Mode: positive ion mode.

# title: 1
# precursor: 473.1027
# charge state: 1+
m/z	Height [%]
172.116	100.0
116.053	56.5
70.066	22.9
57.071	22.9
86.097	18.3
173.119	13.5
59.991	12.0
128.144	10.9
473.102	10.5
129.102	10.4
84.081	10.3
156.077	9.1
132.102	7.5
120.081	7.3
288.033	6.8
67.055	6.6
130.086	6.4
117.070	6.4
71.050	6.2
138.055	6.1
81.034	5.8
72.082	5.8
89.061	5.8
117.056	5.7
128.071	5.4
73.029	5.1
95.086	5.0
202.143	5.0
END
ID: Fragments with one fitting formula: 156.077 C6H10N3O2+, 138.055 C7H8NO2+, 132.102 C6H14NO2+, 130.086 C6H12NO2+, 129.102 C6H13N2O+, 128.144 C8H18N+, 128.071 C6H10NO2+, 120.081 C8H10N+, 117.070 C9H9+, 95.086 C7H11+, 86.097 C5H12N+, 84.081 C5H10N+, 73.029 C3H5O2+. Often a marker: 86.097 (leucine or isoleucine immonium); isomers are possible. Observed at 13.9 min.

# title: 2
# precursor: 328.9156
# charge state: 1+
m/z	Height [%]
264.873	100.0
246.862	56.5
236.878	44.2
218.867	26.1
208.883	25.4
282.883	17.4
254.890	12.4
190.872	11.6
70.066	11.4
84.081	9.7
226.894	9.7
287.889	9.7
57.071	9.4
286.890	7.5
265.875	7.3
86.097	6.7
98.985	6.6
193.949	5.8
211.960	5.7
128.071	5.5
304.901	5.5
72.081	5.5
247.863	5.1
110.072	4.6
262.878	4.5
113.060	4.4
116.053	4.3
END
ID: Reads as inorganic or metal-containing ion. This scan alone may not settle the call. (p = 0.78). Observed at 13.9 min.

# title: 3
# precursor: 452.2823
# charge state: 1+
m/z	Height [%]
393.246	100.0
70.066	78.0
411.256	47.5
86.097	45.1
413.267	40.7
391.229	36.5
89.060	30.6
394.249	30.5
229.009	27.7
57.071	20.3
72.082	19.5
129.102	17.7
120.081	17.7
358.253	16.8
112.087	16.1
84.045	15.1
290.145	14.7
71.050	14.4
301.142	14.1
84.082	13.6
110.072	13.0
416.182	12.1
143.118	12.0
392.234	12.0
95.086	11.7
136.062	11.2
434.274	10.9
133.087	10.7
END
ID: Losses from the precursor: H2O to 434.274. Fragments with one fitting formula: 136.062 C5H6N5+, 133.087 C6H13O3+, 129.102 C6H13N2O+, 120.081 C8H10N+, 112.087 C5H10N3+, 110.072 C5H8N3+, 95.086 C7H11+, 89.060 C4H9O2+, 86.097 C5H12N+. Often a marker: 120.081 (phenylalanine immonium), 89.060 (polyethylene glycol unit), 86.097 (leucine or isoleucine immonium); isomers are possible. Observed at 13.9 min.

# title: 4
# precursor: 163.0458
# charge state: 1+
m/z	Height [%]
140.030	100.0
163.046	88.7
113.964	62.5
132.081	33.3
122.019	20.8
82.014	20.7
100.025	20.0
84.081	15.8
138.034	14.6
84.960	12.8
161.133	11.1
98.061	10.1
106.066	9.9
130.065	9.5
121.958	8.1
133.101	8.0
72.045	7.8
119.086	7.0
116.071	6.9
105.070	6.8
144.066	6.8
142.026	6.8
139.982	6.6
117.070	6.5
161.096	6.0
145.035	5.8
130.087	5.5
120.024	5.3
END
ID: Fragments with one fitting formula: 130.065 C9H8N+, 117.070 C9H9+. Observed at 13.9 min.

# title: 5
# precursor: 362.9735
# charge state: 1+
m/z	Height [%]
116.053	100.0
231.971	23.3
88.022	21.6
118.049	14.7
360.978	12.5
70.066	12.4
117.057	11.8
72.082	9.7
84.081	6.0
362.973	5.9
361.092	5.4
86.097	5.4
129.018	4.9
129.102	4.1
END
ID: Fragments with one fitting formula: 86.097 C5H12N+, 84.081 C5H10N+. Observed at 13.9 min.

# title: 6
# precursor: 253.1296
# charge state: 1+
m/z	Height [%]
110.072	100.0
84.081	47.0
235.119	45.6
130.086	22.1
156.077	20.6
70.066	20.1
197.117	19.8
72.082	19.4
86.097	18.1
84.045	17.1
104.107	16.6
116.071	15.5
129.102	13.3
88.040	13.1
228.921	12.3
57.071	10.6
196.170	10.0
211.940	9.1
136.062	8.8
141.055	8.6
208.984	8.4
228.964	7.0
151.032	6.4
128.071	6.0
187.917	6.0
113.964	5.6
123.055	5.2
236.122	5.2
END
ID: Likely formula C11H16N4O3 ([M+H]+, ion C11H17N4O3+). Likely class: Carboxylic acids and derivatives. (p = 0.80). Observed at 14.0 min.
Ranked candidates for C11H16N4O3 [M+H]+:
- 22% Histidylproline, NC(Cc1c[nH]cn1)C(=O)N1CCCC1C(=O)O
- 78% other
Annotated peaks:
- m/z 235.119 C11H15N4O2+ loss of H2O
- m/z 156.077 C6H10N3O2+ loss of C5H7NO
- m/z 141.055 C7H9O3+ loss of C4H8N4
- m/z 130.086 C6H12NO2+ loss of C5H5N3O
- m/z 129.102 C6H13N2O+ loss of C5H4N2O2
- m/z 128.071 C6H10NO2+ loss of C5H7N3O
- m/z 123.055 C6H7N2O+ loss of C5H10N2O2
- m/z 116.071 C5H10NO2+ loss of C6H7N3O
- m/z 110.072 C5H8N3+ loss of C6H9NO3
- m/z 104.107 C5H14NO+ loss of C6H3N3O2
- m/z 88.040 C3H6NO2+ loss of C8H11N3O
- m/z 86.097 C5H12N+ loss of C6H5N3O3
- m/z 84.081 C5H10N+ loss of C6H7N3O3
- m/z 84.045 C4H6NO+ loss of C7H11N3O2
- m/z 72.082 C4H10N+ loss of C7H7N3O3
- m/z 70.066 C4H8N+ loss of C7H9N3O3
- m/z 57.071 C4H9+ loss of C7H8N4O3

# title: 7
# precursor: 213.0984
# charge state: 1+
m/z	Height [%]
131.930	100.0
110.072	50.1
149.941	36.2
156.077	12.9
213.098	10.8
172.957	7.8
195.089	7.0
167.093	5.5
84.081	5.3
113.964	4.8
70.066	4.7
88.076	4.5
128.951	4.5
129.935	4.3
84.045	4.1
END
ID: Likely formula C8H12N4O3 ([M+H]+, ion C8H13N4O3+). Much of the strong signal is not assigned to this ion. Observed at 14.0 min.

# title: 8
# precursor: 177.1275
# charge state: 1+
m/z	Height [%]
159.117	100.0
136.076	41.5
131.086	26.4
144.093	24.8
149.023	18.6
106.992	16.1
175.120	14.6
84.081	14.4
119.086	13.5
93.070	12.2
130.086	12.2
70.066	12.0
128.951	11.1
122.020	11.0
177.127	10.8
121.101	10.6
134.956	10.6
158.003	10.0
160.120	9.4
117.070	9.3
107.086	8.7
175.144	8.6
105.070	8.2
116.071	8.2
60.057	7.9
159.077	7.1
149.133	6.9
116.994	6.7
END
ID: Losses from the precursor: H2O to 159.117, C2H6O to 131.086. Fragments with one fitting formula: 159.117 C12H15+, 149.133 C11H17+, 131.086 C10H11+, 121.101 C9H13+, 119.086 C9H11+, 117.070 C9H9+, 107.086 C8H11+, 105.070 C8H9+, 93.070 C7H9+. Observed at 14.0 min.

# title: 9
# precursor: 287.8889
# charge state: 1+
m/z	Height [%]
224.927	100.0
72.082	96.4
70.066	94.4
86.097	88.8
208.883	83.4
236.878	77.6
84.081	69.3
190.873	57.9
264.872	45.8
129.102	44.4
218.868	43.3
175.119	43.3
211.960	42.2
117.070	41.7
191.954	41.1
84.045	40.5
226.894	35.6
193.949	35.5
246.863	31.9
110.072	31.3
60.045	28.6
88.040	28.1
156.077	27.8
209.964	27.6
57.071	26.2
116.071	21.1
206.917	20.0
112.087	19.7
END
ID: Fragments with one fitting formula: 86.097 C5H12N+, 84.081 C5H10N+. Often a marker: 86.097 (leucine or isoleucine immonium), 84.081 (lysine or pipecolate immonium); isomers are possible. Observed at 14.0 min.

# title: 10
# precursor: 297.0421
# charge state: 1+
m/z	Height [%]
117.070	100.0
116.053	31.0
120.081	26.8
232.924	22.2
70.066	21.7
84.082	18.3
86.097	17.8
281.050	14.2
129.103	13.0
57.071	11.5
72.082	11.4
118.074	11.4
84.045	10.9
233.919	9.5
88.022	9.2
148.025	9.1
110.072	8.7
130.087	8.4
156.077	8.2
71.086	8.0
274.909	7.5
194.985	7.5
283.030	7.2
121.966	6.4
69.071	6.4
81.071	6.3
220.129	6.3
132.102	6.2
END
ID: Fragments with one fitting formula: 117.070 C9H9+, 110.072 C5H8N3+. Observed at 14.0 min.

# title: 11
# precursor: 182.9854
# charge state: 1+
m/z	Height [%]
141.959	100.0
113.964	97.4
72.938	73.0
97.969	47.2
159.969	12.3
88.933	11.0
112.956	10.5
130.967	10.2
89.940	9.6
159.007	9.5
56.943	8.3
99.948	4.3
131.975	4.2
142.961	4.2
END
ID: Reads as inorganic or metal-containing ion. (p = 0.80). Observed at 14.0 min.

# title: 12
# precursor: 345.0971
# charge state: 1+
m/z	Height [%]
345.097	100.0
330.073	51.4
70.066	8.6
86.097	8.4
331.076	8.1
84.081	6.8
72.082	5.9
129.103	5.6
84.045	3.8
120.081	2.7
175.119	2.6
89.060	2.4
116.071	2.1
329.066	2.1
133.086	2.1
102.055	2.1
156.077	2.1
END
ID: Fragments with one fitting formula: 129.103 C6H13N2O+, 120.081 C8H10N+, 86.097 C5H12N+, 84.081 C5H10N+, 84.045 C4H6NO+. Often a marker: 86.097 (leucine or isoleucine immonium); isomers are possible. Observed at 14.1 min.

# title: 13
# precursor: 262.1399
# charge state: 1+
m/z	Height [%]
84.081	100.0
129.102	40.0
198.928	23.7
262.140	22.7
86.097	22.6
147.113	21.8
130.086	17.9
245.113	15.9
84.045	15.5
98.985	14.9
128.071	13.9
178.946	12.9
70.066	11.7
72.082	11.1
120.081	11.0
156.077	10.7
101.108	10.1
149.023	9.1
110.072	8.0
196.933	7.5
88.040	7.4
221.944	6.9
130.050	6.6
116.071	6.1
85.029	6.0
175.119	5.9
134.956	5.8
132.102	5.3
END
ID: Tentatively Alpha-Aspartyl-lysine, NCCCCC(NC(=O)C(N)CC(=O)O)C(=O)O or a related isomer (C10H19N3O5, [M+H]+). (p = 0.50). Observed at 14.1 min.
Annotated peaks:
- m/z 262.140 C10H20N3O5+ (precursor)
- m/z 156.077 C6H10N3O2+ loss of C4H10O3
- m/z 147.113 C6H15N2O2+ loss of C4H5NO3
- m/z 132.102 C6H14NO2+ loss of C4H6N2O3
- m/z 130.086 C6H12NO2+ loss of C4H8N2O3
- m/z 130.050 C5H8NO3+ loss of C5H12N2O2
- m/z 129.102 C6H13N2O+ loss of C4H7NO4
- m/z 128.071 C6H10NO2+ loss of C4H10N2O3
- m/z 120.081 C8H10N+ loss of C2H10N2O5
- m/z 116.071 C5H10NO2+ loss of C5H10N2O3
- m/z 110.072 C5H8N3+ loss of C5H12O5
- m/z 101.108 C5H13N2+ loss of C5H7NO5
- m/z 88.040 C3H6NO2+ loss of C7H14N2O3
- m/z 86.097 C5H12N+ loss of C5H8N2O5
- m/z 85.029 C4H5O2+ loss of C6H15N3O3
- m/z 84.081 C5H10N+ loss of C5H10N2O5
- m/z 84.045 C4H6NO+ loss of C6H14N2O4
- m/z 72.082 C4H10N+ loss of C6H10N2O5
- m/z 70.066 C4H8N+ loss of C6H12N2O5

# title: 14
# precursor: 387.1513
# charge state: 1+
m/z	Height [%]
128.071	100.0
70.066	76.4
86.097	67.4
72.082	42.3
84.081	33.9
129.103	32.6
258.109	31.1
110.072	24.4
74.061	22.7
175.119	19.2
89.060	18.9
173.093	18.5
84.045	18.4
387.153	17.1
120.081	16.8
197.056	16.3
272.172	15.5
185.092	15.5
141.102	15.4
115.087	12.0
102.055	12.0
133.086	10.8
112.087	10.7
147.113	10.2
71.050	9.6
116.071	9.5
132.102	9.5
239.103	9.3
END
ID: Losses from the precursor: C5H7NO3 to 258.109. Fragments with one fitting formula: 173.093 C7H13N2O3+, 147.113 C6H15N2O2+, 141.102 C7H13N2O+, 133.086 C6H13O3+, 132.102 C6H14NO2+, 129.103 C6H13N2O+, 128.071 C6H10NO2+, 120.081 C8H10N+, 116.071 C5H10NO2+, 115.087 C5H11N2O+, 112.087 C5H10N3+, 110.072 C5H8N3+, 102.055 C4H8NO2+, 89.060 C4H9O2+, 86.097 C5H12N+, 84.081 C5H10N+, 84.045 C4H6NO+. Often a marker: 120.081 (phenylalanine immonium), 110.072 (histidine immonium), 89.060 (polyethylene glycol unit); isomers are possible. Observed at 14.2 min.

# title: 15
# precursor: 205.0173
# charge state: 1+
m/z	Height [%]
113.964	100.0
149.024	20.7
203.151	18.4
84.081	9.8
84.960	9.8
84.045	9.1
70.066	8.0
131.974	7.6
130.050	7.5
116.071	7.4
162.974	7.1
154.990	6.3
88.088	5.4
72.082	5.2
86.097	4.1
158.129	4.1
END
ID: Unknown. Observed at 14.2 min.

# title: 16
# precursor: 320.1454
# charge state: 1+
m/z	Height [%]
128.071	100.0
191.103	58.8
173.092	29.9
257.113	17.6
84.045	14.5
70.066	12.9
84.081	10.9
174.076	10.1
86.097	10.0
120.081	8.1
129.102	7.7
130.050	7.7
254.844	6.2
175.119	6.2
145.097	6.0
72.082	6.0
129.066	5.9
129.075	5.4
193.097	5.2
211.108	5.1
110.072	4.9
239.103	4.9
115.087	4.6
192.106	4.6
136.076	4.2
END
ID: Tentatively gamma-glutamyl-meso-diaminopimelic acid, NC(CCCC(NC(=O)CCC(N)C(=O)O)C(=O)O)C(=O)O or a related isomer (C12H21N3O7, [M+H]+). Likely class: Carboxylic acids and derivatives. (p = 0.51). Observed at 14.3 min.
Ranked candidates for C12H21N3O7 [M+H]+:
- 30% gamma-glutamyl-meso-diaminopimelic acid, NC(CCCC(NC(=O)CCC(N)C(=O)O)C(=O)O)C(=O)O
- 70% other
Annotated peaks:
- m/z 257.113 C11H17N2O5+ loss of CH5NO2
- m/z 239.103 C11H15N2O4+ loss of CH7NO3
- m/z 211.108 C10H15N2O3+ loss of C2H7NO4
- m/z 193.097 C10H13N2O2+ loss of C2H9NO5
- m/z 191.103 C7H15N2O4+ loss of C5H7NO3
- m/z 174.076 C7H12NO4+ loss of C5H10N2O3
- m/z 173.092 C7H13N2O3+ loss of C5H9NO4
- m/z 145.097 C6H13N2O2+ loss of C6H9NO5
- m/z 136.076 C8H10NO+ loss of C4H12N2O6
- m/z 130.050 C5H8NO3+ loss of C7H14N2O4
- m/z 129.102 C6H13N2O+ loss of C6H9NO6
- m/z 129.066 C5H9N2O2+ loss of C7H13NO5
- m/z 128.071 C6H10NO2+ loss of C6H12N2O5
- m/z 120.081 C8H10N+
- m/z 115.087 C5H11N2O+
- m/z 110.072 C5H8N3+
- m/z 86.097 C5H12N+
- m/z 84.081 C5H10N+
- m/z 84.045 C4H6NO+
- m/z 72.082 C4H10N+
- m/z 70.066 C4H8N+

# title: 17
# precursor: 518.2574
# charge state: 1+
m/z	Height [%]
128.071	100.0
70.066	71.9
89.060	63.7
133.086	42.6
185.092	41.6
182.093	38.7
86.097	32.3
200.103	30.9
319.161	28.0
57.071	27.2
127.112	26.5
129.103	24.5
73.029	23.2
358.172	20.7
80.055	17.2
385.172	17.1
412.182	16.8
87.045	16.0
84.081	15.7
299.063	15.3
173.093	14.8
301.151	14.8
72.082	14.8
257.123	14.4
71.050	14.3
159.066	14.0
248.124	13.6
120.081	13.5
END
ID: Fragments with one fitting formula: 173.093 C7H13N2O3+, 159.066 C7H11O4+, 133.086 C6H13O3+, 129.103 C6H13N2O+, 128.071 C6H10NO2+, 127.112 C8H15O+, 120.081 C8H10N+, 89.060 C4H9O2+, 87.045 C4H7O2+, 86.097 C5H12N+, 84.081 C5H10N+, 73.029 C3H5O2+. Often a marker: 133.086 (polyethylene glycol unit), 89.060 (polyethylene glycol unit), 86.097 (leucine or isoleucine immonium); isomers are possible. Observed at 14.3 min.

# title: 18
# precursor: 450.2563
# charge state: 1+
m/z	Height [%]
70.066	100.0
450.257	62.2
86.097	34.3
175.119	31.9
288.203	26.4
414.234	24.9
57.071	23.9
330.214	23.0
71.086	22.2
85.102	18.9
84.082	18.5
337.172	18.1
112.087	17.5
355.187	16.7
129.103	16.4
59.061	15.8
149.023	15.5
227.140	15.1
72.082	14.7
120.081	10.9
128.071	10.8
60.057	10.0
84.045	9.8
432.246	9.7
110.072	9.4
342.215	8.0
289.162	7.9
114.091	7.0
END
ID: Likely formula C18H35N5O8 ([M+H]+, ion C18H36N5O8+). Likely class: Carboxylic acids and derivatives. (p = 0.83). Observed at 14.3 min.
Annotated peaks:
- m/z 450.257 C18H36N5O8+ (precursor)
- m/z 432.246 C18H34N5O7+ loss of H2O
- m/z 355.187 C17H27N2O6+ loss of CH9N3O2
- m/z 342.215 C15H28N5O4+ loss of C3H8O4
- m/z 337.172 C12H25N4O7+ loss of C6H11NO
- m/z 330.214 C14H28N5O4+ loss of C4H8O4
- m/z 288.203 C12H26N5O3+ loss of C6H10O5
- m/z 227.140 C11H19N2O3+
- m/z 175.119 C6H15N4O2+
- m/z 149.023 C8H5O3+
- m/z 129.103 C6H13N2O+
- m/z 128.071 C6H10NO2+
- m/z 120.081 C8H10N+
- m/z 114.091 C6H12NO+
- m/z 112.087 C5H10N3+
- m/z 110.072 C5H8N3+
- m/z 86.097 C5H12N+
- m/z 85.102 C6H13+
- m/z 84.082 C5H10N+
- m/z 84.045 C4H6NO+
- m/z 72.082 C4H10N+
- m/z 71.086 C5H11+
- m/z 70.066 C4H8N+
- m/z 59.061 C2H7N2+
- m/z 57.071 C4H9+

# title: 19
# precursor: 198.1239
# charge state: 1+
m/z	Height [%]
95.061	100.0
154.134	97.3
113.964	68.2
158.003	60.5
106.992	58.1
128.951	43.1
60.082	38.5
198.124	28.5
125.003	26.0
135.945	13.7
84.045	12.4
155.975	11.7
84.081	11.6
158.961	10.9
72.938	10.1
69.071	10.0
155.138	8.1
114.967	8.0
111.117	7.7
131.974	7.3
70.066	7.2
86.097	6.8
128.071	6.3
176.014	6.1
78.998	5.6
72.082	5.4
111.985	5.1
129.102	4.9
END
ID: Ion formula probably C9H16N3O2+. Much of the strong signal is not assigned to this ion. Observed at 14.3 min.

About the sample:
Sample origin: Streptomyces nojiriensis
Instrument: Q Exactive HF
Sample: material: culture extract; genotype: wild type; strain: JCM 3382; genome: CP071139
Dataset: LC-MS/MS analaysis of Streptomyces nojiriensis JCM 3382 for secondary metabolite screening
Tags: Streptomyces nojiriensis JCM 3382, antibiotics, nojirimycin, biosynthetic gene cluster, secondary metabolism, comparative genomics
